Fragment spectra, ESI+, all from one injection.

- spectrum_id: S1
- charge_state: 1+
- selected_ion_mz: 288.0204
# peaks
92.0495:4 [C6H6N+]
93.0528:4
108.0444:37 [C6H6NO+]
109.0478:39
110.0600:3
111.0634:3
132.0137:4
133.0178:2
156.0114:81 [C6H6NO2S+]
157.0149:100
158.0069:11
159.0103:13 [C6H7O3S+]
288.0202:36 [C10H11ClN3O3S+ precursor]
Assignment: Tentatively Cc1onc(NS(=O)(=O)c2ccc(N)cc2)c1Cl (C10H10ClN3O3S, [M+H]+). Estimated probability 0.65. RT 2.3 min.
Structure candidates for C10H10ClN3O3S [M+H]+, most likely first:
- Cc1onc(NS(=O)(=O)c2ccc(N)cc2)c1Cl, p=0.65
- other, p=0.35

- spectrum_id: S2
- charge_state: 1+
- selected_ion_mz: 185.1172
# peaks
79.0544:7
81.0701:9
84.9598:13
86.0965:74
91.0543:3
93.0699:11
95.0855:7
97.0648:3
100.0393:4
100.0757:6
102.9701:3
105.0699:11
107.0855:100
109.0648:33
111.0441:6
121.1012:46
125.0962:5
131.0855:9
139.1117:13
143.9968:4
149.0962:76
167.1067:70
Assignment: Precursor loses H2O to 167.1067, 2 H2O to 149.0962, CH2O2 to 139.1117, CH2O2 + H2O to 121.1012. By mass alone: 139.1117 C9H15O+, 121.1012 C9H13+, 111.0441 C6H7O2+, 109.0648 C7H9O+, 107.0855 C8H11+, 95.0855 C7H11+, 93.0699 C7H9+, 81.0701 C6H9+, 79.0544 C6H7+. RT 2.2 min.

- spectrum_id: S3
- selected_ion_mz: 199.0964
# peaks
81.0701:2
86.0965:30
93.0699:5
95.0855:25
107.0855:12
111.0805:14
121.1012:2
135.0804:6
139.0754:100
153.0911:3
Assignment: Precursor loses C2H4O2 to 139.0754. By mass alone: 135.0804 C9H11O+, 111.0805 C7H11O+, 107.0855 C8H11+, 95.0855 C7H11+. RT 2.6 min.

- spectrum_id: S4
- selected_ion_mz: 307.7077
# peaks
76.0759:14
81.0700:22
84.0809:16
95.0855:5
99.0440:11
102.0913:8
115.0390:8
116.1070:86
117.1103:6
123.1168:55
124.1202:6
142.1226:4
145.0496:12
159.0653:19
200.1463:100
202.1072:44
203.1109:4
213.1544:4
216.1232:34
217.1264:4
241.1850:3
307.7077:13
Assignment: By mass alone: 102.0913 C5H12NO+, 99.0440 C5H7O2+, 84.0809 C5H10N+, 81.0700 C6H9+, 76.0759 C3H10NO+. Often a marker: 84.0809 (lysine or pipecolate immonium); isomers are possible. RT 2.2 min.

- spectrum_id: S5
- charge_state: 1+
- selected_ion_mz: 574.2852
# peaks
81.0700:16 [C6H9+]
84.0809:13 [C5H10N+]
86.0965:4
95.0854:2
99.0440:25 [C5H7O2+]
102.0912:11 [C5H12NO+]
115.0390:13 [C5H7O3+]
123.1167:38 [C9H15+]
145.0495:6 [C6H9O4+]
159.0652:100 [C7H11O4+]
176.0919:4
216.1231:89 [C10H18NO4+]
242.1379:4
320.1344:3
360.1653:78 [C16H26NO8+]
386.1799:4 [C18H28NO8+]
574.2855:46 [C27H44NO12+ precursor]
Assignment: Ion formula probably C27H44NO12+. Estimated probability 0.78. RT 2.9 min.

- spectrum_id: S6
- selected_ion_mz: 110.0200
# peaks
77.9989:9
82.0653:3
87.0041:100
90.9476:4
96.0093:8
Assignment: Reads as magnesium adduct ion (MgC2H4N3O+). A better scan would help confirm this. Estimated probability 0.90. RT 2.5 min.

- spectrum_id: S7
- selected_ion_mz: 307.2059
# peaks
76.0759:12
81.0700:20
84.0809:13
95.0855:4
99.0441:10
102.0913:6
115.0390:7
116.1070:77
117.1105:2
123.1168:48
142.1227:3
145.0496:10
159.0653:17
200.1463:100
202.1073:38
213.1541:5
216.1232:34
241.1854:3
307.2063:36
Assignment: By mass alone: 123.1168 C9H15+, 116.1070 C6H14NO+, 102.0913 C5H12NO+, 99.0441 C5H7O2+, 84.0809 C5H10N+, 81.0700 C6H9+, 76.0759 C3H10NO+. RT 2.2 min.

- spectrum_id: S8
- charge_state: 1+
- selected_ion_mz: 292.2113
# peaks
82.0819:3
84.0805:3
86.0965:21
113.0597:100 [C6H9O2+]
117.0908:3
181.1334:4
187.0950:4
215.0913:6
216.1129:4
221.1287:21
232.0966:6
260.9754:5
275.1511:4
Assignment: Composition C14H30NO5+; not identified further. A better scan would help confirm this. Estimated probability 0.97. RT 2.9 min.

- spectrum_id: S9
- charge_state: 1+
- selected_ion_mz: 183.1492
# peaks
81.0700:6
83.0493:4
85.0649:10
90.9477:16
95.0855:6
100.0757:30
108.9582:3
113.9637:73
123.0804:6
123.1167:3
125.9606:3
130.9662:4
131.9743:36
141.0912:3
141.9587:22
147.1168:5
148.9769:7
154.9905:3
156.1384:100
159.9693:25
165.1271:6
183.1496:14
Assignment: Ion formula probably C10H19N2O+. A better scan would help confirm this. Much of the strong signal is not assigned to this ion. RT 2.8 min.

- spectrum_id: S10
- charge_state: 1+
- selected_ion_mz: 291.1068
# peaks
84.0973:4
86.0964:6
91.0397:5 [C3H7O3+]
91.9132:5
99.0442:54 [C5H7O2+]
136.0761:24
159.0653:100 [C7H11O4+]
178.0860:8
246.1600:4
249.1859:5
Assignment: Ion formula probably C12H19O8+. A better scan would help confirm this. Estimated probability 0.81. RT 2.8 min.

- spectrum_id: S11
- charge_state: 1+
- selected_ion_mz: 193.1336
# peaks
80.0496:9 [C5H6N+]
94.0651:3 [C6H8N+]
96.0808:2 [C6H10N+]
105.0698:2 [C8H9+]
107.9597:2
120.0809:2 [C8H10N+]
133.1012:2 [C10H13+]
134.0965:3 [C9H12N+]
135.0805:3 [C9H11O+]
137.0710:2 [C7H9N2O+]
137.1072:2 [C8H13N2+]
147.1169:2
148.1121:2 [C10H14N+]
150.0789:6 [C8H10N2O+•]
150.1279:3 [C10H16N+]
151.0864:10 [C8H11N2O+]
165.1025:2 [C9H13N2O+]
165.1391:4 [C10H17N2+]
175.1117:2
176.1076:2 [C11H14NO+]
176.1434:18
193.1336:100 [C11H17N2O+ precursor]
Assignment: Likely formula C11H16N2O ([M+H]+, ion C11H17N2O+). Estimated probability 0.82. RT 2.5 min.
Structure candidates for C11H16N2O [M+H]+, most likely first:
- Le-pyrrolopyrazine B, CC(C)Cc1ncc2n(c1=O)CCC2, p=0.19
- 3-propan-2-yl-3,4,6,7-tetrahydro-1H-quinoxalin-2-one, CC(C)C1NC2=CCCC=C2NC1=O, p=0.03
- other, p=0.78

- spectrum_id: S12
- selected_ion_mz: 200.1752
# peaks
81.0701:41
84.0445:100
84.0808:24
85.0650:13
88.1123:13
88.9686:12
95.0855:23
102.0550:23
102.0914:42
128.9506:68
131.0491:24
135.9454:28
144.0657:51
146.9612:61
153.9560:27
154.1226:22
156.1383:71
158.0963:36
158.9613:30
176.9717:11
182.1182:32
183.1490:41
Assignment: Composition C10H22N3O+; not identified further. RT 2.7 min.

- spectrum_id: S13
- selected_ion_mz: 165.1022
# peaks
81.0698:3 [C6H9+]
93.0698:3 [C7H9+]
94.0287:12 [C5H4NO+]
96.0807:8 [C6H10N+]
98.0600:35 [C5H8NO+]
107.0857:5 [C8H11+]
108.0444:10 [C6H6NO+]
109.1011:5 [C8H13+]
119.0856:4
120.0807:10 [C8H10N+]
121.1009:4
122.0963:3 [C8H12N+]
123.0443:3
123.0553:4 [C6H7N2O+]
123.0805:3 [C8H11O+]
137.0598:51
137.0960:4
137.1072:3 [C8H13N2+]
147.0915:3 [C9H11N2+]
147.1167:4
148.0758:7 [C9H10NO+]
165.1022:100 [C9H13N2O+ precursor]
Assignment: Composition C9H13N2O+; not identified further. Estimated probability 0.93. RT 2.5 min.

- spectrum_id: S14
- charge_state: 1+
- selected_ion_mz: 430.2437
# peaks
81.0700:8 [C6H9+]
84.0808:6 [C5H10N+ tetrahydropyridinium (piperidine type)]
99.0440:6 [C5H7O2+]
102.0913:8 [C5H12NO+]
115.0389:11 [C5H7O3+ from *C(=O)CCC(=O)OC]
123.1167:24 [C9H15+]
159.0652:27 [C7H11O4+ from *CCOC(=O)CCC(=O)OC]
176.0917:4 [C7H14NO4+]
216.1231:100 [C10H18NO4+]
242.1385:4 [C12H20NO4+]
430.2435:33 [C21H36NO8+ precursor]
Assignment: Likely COC(=O)CCC(=O)OCCN1C(C)(C)CC(OC(=O)CCC(=O)OC)CC1(C)C (C21H35NO8, [M+H]+). Estimated probability 0.78. RT 2.4 min.
Structure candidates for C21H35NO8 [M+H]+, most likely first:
- COC(=O)CCC(=O)OCCN1C(C)(C)CC(OC(=O)CCC(=O)OC)CC1(C)C, p=0.78
- other, p=0.22

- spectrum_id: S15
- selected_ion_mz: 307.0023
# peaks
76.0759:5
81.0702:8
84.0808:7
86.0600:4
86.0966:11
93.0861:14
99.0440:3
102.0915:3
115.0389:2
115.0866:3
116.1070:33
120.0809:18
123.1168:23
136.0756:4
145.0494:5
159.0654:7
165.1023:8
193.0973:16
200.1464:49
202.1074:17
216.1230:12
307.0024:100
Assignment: Composition C10H9ClN4NaO2S+; not identified further. This ion alone may not settle the call. Much of the strong signal is not assigned to this ion. RT 2.3 min.

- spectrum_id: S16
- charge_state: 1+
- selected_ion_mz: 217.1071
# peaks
83.0492:15 [C5H7O+]
83.0849:2
85.0648:3
87.0438:2
89.0233:2
89.0597:11 [C4H9O2+]
101.0597:14 [C5H9O2+]
111.0440:57 [C6H7O2+]
127.0753:5 [C7H11O2+]
129.0546:22 [C6H9O3+]
155.0703:100 [C8H11O3+]
173.0809:90 [C8H13O4+]
189.1017:3
199.0968:12 [C10H15O4+]
217.1080:72 [C10H17O5+ precursor]
Assignment: Tentatively Lactone G (AA-DEG), O=C1CCCCC(=O)OCCOCCO1 (C10H16O5, [M+H]+). Estimated probability 0.62. RT 2.2 min.
Structure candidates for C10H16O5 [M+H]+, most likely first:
- Lactone G (AA-DEG), O=C1CCCCC(=O)OCCOCCO1, p=0.62
- other, p=0.38

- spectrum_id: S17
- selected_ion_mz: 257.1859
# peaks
81.0699:10 [C6H9+]
86.0965:13 [C5H12N+]
102.0913:14 [C5H12NO+]
105.0694:6 [C8H9+]
110.0600:40 [C6H8NO+]
111.0806:23 [C7H11O+]
115.0391:15 [C5H7O3+]
123.1168:6 [C9H15+]
131.0492:27 [C9H7O+]
138.0549:21 [C7H8NO2+]
139.0755:60 [C8H11O2+]
143.0818:19 [C6H11N2O2+]
143.1180:15 [C7H15N2O+]
144.0847:16
195.1381:100 [C12H19O2+]
211.1446:5 [C11H19N2O2+]
212.1474:36
221.1545:6
223.1334:16
239.1180:5
240.1594:38 [C13H22NO3+]
241.1432:46
Assignment: Ion formula probably C13H25N2O3+. Estimated probability 0.81. RT 2.8 min.

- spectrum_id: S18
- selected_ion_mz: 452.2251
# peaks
84.0809:54 [C5H10N+]
86.0601:6 [C4H8NO+]
86.0965:23 [C5H12N+]
110.0716:7
110.0965:3
115.0866:8
120.0808:7 [C8H10N+]
123.1170:16 [C9H15+]
129.1022:3
143.1180:2
155.0811:2
166.1591:30 [C11H20N+]
298.2009:100 [C16H28NO4+]
452.2289:24 [C21H35NNaO8+ precursor]
Assignment: Likely formula C21H35NO8 ([M+Na]+, ion C21H35NNaO8+). Estimated probability 0.75. RT 2.4 min.
Structure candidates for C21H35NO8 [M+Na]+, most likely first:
- COC(=O)CCC(=O)OCCN1C(C)(C)CC(OC(=O)CCC(=O)OC)CC1(C)C, p=0.52
- other, p=0.48

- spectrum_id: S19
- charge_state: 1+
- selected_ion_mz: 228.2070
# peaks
86.0965:2
116.0707:2
144.0804:2
156.1384:100 [C9H18NO+]
164.1075:2
183.1492:99 [C10H19N2O+]
187.0861:12
Assignment: Ion formula probably C12H26N3O+. Estimated probability 0.85. RT 2.7 min.

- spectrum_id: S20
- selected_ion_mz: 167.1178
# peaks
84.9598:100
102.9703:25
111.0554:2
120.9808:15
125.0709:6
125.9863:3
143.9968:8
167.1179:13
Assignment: Ion formula probably C9H15N2O+. A better scan would help confirm this. Much of the strong signal is not assigned to this ion. RT 2.6 min.

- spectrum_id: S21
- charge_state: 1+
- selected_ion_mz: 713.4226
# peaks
81.0700:11 [C6H9+]
84.0809:34 [C5H10N+]
95.0856:2
99.0440:6 [C5H7O2+]
102.0913:9 [C5H12NO+]
110.0963:2
115.0390:10 [C5H7O3+]
123.1168:30 [C9H15+]
159.0652:28 [C7H11O4+]
166.1590:10 [C11H20N+]
202.1072:8 [C9H16NO4+]
216.1231:100 [C10H18NO4+]
242.1384:5 [C12H20NO4+]
285.1806:9 [C14H25N2O4+]
298.2008:39 [C16H28NO4+]
499.3013:14 [C25H43N2O8+]
713.4224:37 [C36H61N2O12+ precursor]
Assignment: Ion formula probably C36H61N2O12+. Estimated probability 0.67. RT 2.5 min.

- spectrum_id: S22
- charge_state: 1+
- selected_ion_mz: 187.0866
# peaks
81.0449:5 [C4H5N2+]
81.0698:1
83.0856:2
88.0216:5
91.0542:2 [C7H7+]
109.0396:5 [C5H5N2O+]
109.1011:1
113.0594:1
115.0544:1 [C9H7+]
118.0652:2 [C8H8N+]
123.1163:1
127.0502:15
127.0754:1
142.0653:2 [C10H8N+]
145.0759:1
146.0602:2 [C9H8NO+]
151.1117:2
155.0701:2
159.0916:2 [C10H11N2+]
169.1222:2
170.0600:26 [C11H8NO+]
187.0865:100 [C11H11N2O+ precursor]
Assignment: Likely formula C11H10N2O ([M+H]+, ion C11H11N2O+). Estimated probability 0.85. RT 2.4 min.

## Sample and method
Species: Homo sapiens
Instrument: Q Exactive
Extract: methanol-water (1:1)
Material: tooth powder
Clinical group: no disease reported
Method: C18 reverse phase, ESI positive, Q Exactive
Project: phase2 1000 teeth
